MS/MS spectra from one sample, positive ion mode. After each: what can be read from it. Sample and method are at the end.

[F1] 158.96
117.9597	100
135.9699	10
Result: Reads as inorganic or metal-containing ion. A better scan would help confirm this. Confidence 0.78. Eluted at 647 s.

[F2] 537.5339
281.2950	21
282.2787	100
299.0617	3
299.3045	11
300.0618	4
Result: No confident match or formula. Eluted at 647 s.

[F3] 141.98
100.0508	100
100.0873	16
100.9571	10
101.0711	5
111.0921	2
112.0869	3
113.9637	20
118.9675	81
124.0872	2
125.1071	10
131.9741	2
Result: Unknown. Eluted at 647 s.

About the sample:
Organisms in the study include: Homo sapiens, Felis catus
Instrument: qExactive
Study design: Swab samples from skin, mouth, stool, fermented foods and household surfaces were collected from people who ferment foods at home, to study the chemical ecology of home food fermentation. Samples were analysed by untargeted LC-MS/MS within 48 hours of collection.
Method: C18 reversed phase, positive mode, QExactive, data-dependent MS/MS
Extract: 70% methanol swab extract
Dataset: Fermentation Festival Samples GNPS
MassIVE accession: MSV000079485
